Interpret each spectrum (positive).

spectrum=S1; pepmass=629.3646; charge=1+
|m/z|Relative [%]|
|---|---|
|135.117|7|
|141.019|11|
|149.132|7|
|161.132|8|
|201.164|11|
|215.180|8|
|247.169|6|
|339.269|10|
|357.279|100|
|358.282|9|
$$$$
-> Fragments with one fitting formula: 161.132 C12H17+, 149.132 C11H17+, 141.019 C6H5O4+, 135.117 C10H15+. Candidate ion formulas, none certain: C34H54NaO9+ (95% of fragment height); C31H53N2O11+ (100% of fragment height); C36H53O9+ (95% of fragment height). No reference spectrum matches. Observed at 5.0 min.

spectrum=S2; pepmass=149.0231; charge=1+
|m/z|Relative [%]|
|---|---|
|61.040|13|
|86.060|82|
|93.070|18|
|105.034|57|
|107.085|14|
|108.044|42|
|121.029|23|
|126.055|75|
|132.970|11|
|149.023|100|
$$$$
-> Ion formula C8H5O3+; adduct and structure open. A better scan would help confirm this. Observed at 4.9 min.

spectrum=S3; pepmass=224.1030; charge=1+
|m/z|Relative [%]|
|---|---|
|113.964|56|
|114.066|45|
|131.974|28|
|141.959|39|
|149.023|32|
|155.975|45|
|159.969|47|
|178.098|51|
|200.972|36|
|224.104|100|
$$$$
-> Losses from the precursor: CH2O2 to 178.098. Fragments with one fitting formula: 114.066 C4H8N3O+. Formula: undetermined. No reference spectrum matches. Observed at 4.9 min.

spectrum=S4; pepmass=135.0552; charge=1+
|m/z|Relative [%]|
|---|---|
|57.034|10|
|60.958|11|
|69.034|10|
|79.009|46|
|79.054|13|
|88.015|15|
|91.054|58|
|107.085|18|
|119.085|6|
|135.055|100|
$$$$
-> Ion formula C7H7N2O+; adduct and structure open. A better scan would help confirm this. Observed at 5.0 min.

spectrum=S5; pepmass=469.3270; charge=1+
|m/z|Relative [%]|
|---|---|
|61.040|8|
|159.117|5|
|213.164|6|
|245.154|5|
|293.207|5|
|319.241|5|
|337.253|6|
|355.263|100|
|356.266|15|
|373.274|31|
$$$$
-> Ion C25H45N2O6+, likely [M+NH4]+ of C25H41NO6; structure open. Observed at 5.0 min.
Structure candidates for C25H41NO6 [M+NH4]+, most likely first: CC(CCC(=O)O)C1CCC2C3C(O)CC4CC(OC(N)=O)CCC4(C)C3CC(O)C12C (in silico) 22% | none of these 78%
Annotated peaks: 159.117: C12H15+ | 213.164: C16H21+ | 245.154: C16H21O2+ | 293.207: C13H29N2O5+ | 319.241: C24H31+ | 337.253: C24H33O+ | 355.263: C24H35O2+ | 373.274: C24H37O3+ loss of CH8N2O3

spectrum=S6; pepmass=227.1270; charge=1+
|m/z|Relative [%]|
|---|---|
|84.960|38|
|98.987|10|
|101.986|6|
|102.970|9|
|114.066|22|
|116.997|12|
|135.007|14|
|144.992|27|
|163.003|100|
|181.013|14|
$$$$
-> Tentative composition C12H19O4+. The call may need more than this one scan. Much of the strong signal is not assigned to this ion. Observed at 5.0 min.

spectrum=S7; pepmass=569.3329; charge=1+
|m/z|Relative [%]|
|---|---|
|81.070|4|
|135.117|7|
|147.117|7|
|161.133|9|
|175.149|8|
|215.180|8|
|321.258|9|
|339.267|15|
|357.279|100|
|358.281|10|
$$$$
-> Likely CC(CCC(=O)O)C1CCC2C3C(O)CC4CC(OC5OC(C(=O)O)C(O)C(O)C5O)CCC4(C)C3CCC12C or a close isomer (C30H48O10, [M+H]+). Likely class: Steroids and steroid derivatives. Observed at 5.0 min.
Annotated peaks: 81.070: C6H9+ | 135.117: C10H15+ | 147.117: C11H15+ | 161.133: C12H17+ | 175.149: C13H19+ | 215.180: C16H23+ | 339.267: C24H35O+ | 357.279: C24H37O2+

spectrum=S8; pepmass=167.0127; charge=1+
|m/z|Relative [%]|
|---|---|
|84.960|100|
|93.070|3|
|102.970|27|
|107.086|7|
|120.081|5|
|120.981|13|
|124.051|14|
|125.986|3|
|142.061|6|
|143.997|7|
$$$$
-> Likely inorganic or metal-containing ion. A better scan would help confirm this. Observed at 5.0 min.

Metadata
Organism or sample type: Homo sapiens
Instrument: Q Exactive
Material: urine
Method: C18 RP-UHPLC, positive mode, Q Exactive
Data set: IIN - Seed Urine Data
